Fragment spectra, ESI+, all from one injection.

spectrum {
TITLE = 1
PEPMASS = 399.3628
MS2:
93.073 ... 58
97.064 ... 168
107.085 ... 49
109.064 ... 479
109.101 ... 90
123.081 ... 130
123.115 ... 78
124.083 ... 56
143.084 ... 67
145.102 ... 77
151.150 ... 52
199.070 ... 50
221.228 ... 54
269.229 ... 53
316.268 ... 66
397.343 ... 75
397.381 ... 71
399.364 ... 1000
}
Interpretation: Main product ions: 123.081 C8H11O+, 109.064 C7H9O+, 97.064 C6H9O+. Ion C28H47O+, likely [M+H]+ of C28H46O; structure open. RT = 8.9 min.
Possible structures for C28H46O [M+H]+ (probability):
CCC(C)CCCC(C)C1CCC2C3CCC4=CC(=O)CCC4(C)C3CCC12C (0.22)
campest-4-en-3-one, CC(C)C(C)CCC(C)C1CCC2C3CCC4=CC(=O)CCC4(C)C3CCC12C (0.10)
CC(C)CCCC(C)C1CCC2C3C(C)CC4=CC(=O)CCC4(C)C3CCC12C (0.08)
none of these (0.60)

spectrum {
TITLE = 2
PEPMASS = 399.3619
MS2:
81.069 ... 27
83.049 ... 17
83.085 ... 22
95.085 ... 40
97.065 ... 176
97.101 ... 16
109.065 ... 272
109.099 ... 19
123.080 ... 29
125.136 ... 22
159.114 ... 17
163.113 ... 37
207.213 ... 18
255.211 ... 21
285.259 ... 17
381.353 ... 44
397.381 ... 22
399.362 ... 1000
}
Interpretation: Main product ions: 381.353 C28H45+, 109.065 C7H9O+, 97.065 C6H9O+, 95.085 C7H11+. [M+H]+ of C28H46O; best candidate, uncertain: campest-4-en-3-one, CC(C)C(C)CCC(C)C1CCC2C3CCC4=CC(=O)CCC4(C)C3CCC12C. Class: Steroids and steroid derivatives. RT = 8.9 min.
Possible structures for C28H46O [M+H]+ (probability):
campest-4-en-3-one, CC(C)C(C)CCC(C)C1CCC2C3CCC4=CC(=O)CCC4(C)C3CCC12C (0.66)
CCC(C)CCCC(C)C1CCC2C3CCC4=CC(=O)CCC4(C)C3CCC12C (0.03)
none of these (0.31)

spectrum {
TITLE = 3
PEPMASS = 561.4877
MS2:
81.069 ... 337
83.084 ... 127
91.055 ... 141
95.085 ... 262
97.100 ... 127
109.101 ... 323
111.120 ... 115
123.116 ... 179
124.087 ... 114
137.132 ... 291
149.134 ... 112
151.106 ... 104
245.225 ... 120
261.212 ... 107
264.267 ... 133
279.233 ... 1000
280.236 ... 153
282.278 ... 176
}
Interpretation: Peaks explained: 109.101 C8H13+, 81.069 C6H9+. Ion formula probably C36H65O4+. RT = 9.0 min

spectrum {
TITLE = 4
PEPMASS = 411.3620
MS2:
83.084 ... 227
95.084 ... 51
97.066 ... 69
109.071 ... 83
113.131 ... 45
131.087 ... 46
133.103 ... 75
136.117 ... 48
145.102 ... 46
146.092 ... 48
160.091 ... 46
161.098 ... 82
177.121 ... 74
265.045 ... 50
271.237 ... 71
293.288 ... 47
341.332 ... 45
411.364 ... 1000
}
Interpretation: Fragments with one fitting formula: 146.092 C5H12N3O2+, 145.102 C11H13+. RT = 9.0 min

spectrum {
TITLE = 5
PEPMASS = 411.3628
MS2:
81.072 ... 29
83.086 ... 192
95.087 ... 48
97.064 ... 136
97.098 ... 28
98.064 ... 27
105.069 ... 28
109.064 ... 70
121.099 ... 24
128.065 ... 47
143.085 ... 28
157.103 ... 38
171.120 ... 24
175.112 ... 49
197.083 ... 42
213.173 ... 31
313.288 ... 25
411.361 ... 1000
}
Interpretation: Ion formula probably C29H47O+. A better scan would help confirm this. RT = 9.0 min

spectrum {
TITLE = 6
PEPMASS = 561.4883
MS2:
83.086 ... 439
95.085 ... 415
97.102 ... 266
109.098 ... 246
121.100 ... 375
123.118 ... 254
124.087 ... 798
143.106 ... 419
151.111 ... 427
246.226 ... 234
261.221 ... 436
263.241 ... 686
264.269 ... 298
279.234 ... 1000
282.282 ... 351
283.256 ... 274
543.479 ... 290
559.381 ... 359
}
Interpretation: Assigned ions: 261.221 C18H29O+, 151.111 C10H15O+, 143.106 C8H15O2+, 121.100 C9H13+, 95.085 C7H11+, 83.086 C6H11+. Ion formula probably C36H65O4+. RT = 9.0 min

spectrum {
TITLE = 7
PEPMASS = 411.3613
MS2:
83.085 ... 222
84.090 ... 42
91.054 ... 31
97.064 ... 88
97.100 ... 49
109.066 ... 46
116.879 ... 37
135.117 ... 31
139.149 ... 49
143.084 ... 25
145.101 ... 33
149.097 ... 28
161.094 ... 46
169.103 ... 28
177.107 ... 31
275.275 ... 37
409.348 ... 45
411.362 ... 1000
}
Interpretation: Fragments: 97.064 C6H9O+, 83.085 C6H11+. Ion formula probably C29H47O+. RT = 9.0 min

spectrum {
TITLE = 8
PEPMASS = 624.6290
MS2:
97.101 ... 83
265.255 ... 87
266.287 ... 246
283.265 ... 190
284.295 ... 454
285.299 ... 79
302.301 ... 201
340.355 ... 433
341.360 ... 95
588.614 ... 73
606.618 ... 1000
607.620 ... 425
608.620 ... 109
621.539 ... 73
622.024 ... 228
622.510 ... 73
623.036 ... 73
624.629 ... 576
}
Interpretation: Precursor loses H2O to 606.618. Fragment formulas: 606.618 C40H80NO2+, 284.295 C18H38NO+. Probably Cer 40:0;O2, C40H81NO3, as [M+H]+. RT = 9.0 min

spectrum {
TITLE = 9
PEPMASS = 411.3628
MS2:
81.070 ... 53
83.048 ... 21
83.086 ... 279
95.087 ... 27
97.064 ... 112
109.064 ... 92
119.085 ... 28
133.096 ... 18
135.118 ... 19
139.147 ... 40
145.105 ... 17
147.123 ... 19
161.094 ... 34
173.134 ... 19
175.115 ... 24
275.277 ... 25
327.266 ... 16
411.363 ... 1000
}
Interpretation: Ion formula probably C29H47O+. A better scan would help confirm this. RT = 9.0 min.
Possible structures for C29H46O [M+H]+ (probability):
Stigmasta-4,22-dien-3-one, CCC(C=CC(C)C1CCC2C3CCC4=CC(=O)CCC4(C)C3CCC12C)C(C)C (0.15)
CCC(=CCC(C)C)C(C)C1CCC2C3CCC4=CC(=O)CCC4(C)C3CCC12C (0.05)
CC=C(CCC(C)C1CCC2C3CCC4=CC(=O)CCC4(C)C3CCC12C)C(C)C (0.03)
C=C(CCC(C)C1CCC2C3CCC4=CC(=O)CCC4(C)C3CCC12C)C(C)(C)C (0.03)
none of these (0.74)

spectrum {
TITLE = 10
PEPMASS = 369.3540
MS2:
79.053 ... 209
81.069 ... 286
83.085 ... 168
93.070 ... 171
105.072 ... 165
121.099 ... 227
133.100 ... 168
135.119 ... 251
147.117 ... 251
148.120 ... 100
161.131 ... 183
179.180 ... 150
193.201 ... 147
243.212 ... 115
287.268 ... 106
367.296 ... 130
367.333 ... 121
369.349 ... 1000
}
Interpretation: Fragments with one fitting formula: 147.117 C11H15+, 93.070 C7H9+, 81.069 C6H9+. RT = 9.1 min

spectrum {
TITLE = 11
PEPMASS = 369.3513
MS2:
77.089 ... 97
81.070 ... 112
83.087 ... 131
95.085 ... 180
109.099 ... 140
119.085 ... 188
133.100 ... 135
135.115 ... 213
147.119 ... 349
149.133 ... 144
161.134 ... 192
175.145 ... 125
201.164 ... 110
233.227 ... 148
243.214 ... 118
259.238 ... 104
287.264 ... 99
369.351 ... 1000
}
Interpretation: Fragments: 119.085 C9H11+, 95.085 C7H11+. The ion is C27H45+. RT = 9.1 min

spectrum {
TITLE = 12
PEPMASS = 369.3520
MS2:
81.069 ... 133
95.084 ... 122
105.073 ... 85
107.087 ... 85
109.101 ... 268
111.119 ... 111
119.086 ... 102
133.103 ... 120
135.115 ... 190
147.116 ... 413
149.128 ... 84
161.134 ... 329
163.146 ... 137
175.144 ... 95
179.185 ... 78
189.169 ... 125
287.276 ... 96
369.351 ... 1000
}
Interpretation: The ion is C27H45+. A better scan would help confirm this. RT = 9.1 min

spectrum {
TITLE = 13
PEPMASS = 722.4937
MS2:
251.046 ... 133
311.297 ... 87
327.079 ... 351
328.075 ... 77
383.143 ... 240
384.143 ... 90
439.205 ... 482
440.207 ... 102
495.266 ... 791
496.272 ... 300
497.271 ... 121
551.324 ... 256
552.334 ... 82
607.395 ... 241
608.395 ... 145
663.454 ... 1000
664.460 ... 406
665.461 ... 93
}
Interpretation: Assigned ions: 663.454 C42H64O4P+, 495.266 C30H40O4P+, 251.046 C12H12O4P+. Ion formula probably C44H69NO5P+. RT = 9.3 min

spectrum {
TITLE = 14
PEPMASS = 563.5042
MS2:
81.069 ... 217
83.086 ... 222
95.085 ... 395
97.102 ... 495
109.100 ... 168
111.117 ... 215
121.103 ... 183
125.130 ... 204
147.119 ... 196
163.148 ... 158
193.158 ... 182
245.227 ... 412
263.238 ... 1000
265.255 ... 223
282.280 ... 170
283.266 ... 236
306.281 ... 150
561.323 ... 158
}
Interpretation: Assigned ions: 245.227 C18H29+, 97.102 C7H13+, 95.085 C7H11+. The ion is C36H67O4+. RT = 9.3 min

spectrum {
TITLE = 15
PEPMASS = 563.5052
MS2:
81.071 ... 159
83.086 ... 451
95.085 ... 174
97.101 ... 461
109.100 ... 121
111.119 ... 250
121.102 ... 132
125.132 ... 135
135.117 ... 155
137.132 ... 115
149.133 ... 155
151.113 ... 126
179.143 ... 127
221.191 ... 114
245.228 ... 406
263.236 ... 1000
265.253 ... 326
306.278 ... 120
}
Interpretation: Ion formula probably C36H67O4+. A better scan would help confirm this. RT = 9.3 min

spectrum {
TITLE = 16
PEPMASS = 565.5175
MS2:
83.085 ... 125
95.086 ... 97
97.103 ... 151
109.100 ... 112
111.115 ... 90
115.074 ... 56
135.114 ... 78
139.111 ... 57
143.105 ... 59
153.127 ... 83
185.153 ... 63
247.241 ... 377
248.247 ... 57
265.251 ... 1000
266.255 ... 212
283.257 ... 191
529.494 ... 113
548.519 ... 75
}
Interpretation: Precursor loses 2 H2O to 529.494. The ion is C36H69O4+. Class: Fatty Acyls. A better scan would help confirm this. RT = 9.8 min

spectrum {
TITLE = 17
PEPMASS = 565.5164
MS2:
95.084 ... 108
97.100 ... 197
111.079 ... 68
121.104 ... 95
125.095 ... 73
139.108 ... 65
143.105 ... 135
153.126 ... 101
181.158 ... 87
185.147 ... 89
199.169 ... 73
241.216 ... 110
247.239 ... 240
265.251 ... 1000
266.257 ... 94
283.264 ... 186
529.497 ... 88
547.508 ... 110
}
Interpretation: Ion formula probably C36H69O4+. A better scan would help confirm this. RT = 9.8 min

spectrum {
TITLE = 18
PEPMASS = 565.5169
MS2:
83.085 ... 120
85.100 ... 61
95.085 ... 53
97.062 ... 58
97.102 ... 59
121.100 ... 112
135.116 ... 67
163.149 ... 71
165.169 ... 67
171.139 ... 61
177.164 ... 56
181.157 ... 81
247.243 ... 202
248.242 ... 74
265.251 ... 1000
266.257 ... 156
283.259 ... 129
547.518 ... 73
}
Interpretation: Ion formula probably C36H69O4+. A better scan would help confirm this. RT = 9.8 min

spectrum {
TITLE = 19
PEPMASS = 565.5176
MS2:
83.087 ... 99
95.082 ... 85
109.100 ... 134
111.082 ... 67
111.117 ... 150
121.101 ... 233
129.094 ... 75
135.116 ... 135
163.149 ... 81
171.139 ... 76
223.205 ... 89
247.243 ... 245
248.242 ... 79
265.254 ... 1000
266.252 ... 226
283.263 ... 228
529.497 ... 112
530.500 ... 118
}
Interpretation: Precursor loses 2 H2O to 529.497. Ion formula probably C36H69O4+. A better scan would help confirm this. RT = 9.8 min

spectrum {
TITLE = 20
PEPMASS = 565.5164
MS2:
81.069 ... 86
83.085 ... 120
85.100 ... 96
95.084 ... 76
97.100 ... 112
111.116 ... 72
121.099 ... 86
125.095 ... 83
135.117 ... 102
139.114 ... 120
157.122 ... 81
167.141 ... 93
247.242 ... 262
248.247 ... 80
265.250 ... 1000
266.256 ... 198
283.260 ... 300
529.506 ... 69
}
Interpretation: Fragments with one fitting formula: 135.117 C10H15+, 85.100 C6H13+, 81.069 C6H9+. RT = 9.8 min

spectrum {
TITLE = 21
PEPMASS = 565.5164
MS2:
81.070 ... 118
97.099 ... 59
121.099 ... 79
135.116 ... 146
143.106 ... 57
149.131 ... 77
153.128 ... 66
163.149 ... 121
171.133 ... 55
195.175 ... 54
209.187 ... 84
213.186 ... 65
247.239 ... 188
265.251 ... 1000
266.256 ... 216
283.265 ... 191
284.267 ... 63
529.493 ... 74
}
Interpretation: Ion formula probably C36H69O4+. A better scan would help confirm this. RT = 9.8 min

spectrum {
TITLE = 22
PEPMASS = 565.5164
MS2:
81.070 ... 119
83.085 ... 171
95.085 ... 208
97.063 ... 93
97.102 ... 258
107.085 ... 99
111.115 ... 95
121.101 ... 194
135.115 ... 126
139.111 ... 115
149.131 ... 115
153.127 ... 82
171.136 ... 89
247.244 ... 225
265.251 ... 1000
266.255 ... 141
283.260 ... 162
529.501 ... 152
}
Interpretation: The ion is C36H69O4+. A better scan would help confirm this. RT = 9.9 min

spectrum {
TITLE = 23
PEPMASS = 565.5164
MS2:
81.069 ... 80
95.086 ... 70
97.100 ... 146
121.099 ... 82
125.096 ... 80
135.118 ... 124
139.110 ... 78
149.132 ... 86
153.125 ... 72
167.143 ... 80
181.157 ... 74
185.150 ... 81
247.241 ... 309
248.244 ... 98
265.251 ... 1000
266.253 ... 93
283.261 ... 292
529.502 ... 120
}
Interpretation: Ion formula probably C36H69O4+. Class: Fatty Acyls. A better scan would help confirm this. RT = 9.9 min

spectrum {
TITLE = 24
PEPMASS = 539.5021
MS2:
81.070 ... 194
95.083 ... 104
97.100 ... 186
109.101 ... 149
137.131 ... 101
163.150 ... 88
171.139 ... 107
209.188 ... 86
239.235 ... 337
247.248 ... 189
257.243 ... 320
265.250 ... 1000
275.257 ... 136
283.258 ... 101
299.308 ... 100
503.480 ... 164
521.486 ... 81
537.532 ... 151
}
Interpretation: Precursor loses 2 H2O to 503.480. Ion formula probably C34H67O4+. A better scan would help confirm this. Some main peaks are unassigned, so the spectrum may be mixed. RT = 9.9 min

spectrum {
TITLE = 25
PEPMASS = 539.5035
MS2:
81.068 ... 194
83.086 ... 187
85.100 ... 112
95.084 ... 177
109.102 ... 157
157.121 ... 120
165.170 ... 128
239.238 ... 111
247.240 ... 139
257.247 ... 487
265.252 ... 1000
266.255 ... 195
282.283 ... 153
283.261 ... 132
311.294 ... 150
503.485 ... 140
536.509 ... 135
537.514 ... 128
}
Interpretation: The ion is C34H67O4+. A better scan would help confirm this. RT = 9.9 min

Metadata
Sample origin: Homo sapiens
Instrument: maXis
Sample: material: feces (swab extract); extract: 90% ethanol-water
Title: AMG Veg 500 09222016
MassIVE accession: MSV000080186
